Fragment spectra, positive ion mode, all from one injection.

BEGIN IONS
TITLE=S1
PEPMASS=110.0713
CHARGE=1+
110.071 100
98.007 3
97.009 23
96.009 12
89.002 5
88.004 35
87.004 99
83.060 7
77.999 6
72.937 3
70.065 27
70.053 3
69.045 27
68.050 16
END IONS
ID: Composition C5H8N3+; not identified further. A better scan would help confirm this. It comes off at 5.7 min.

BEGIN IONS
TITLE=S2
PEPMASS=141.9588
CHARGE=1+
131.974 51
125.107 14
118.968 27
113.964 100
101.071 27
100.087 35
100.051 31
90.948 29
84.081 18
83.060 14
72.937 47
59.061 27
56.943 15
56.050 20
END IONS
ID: Reads as iron adduct ion (FeC3H4NO2+). A better scan would help confirm this. (p = 0.95). It comes off at 5.7 min.

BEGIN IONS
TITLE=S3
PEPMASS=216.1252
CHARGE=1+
216.125 100 C11H14N5+ precursor
180.077 40
176.108 54
176.095 47
175.098 92 C9H11N4+ loss of C2H3N
174.092 25
173.082 32 C9H9N4+ loss of C2H5N
149.082 32 C7H9N4+ loss of C4H5N
136.089 35
135.068 41
134.072 88 C7H8N3+ loss of C4H6N2
122.071 33 C6H8N3+ loss of C5H6N2
110.071 26 C5H8N3+
95.060 27 C5H7N2+
END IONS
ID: Composition C11H14N5+; not identified further. A better scan would help confirm this. (p = 0.90). It comes off at 5.8 min.

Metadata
Organism: Mus musculus
Acquired on: Q-Exactive
Preparation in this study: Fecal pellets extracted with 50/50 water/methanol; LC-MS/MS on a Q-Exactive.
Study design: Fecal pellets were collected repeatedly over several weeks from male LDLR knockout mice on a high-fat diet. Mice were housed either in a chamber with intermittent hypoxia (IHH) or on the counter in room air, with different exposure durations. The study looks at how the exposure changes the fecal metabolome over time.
Run details: setting: On counter; latitude and longitude as deposited: 32.84 N, 117.26 W; treatment: room air control; medium: high-fat diet; genotype: LDLR knockout; dose: 8 weeks; extract: 50/50 water/methanol; time: collection 17; material: feces; cage: 4
Project: Mouse Fecal Metabolites
Keywords: Mouse, Fecal, Feces
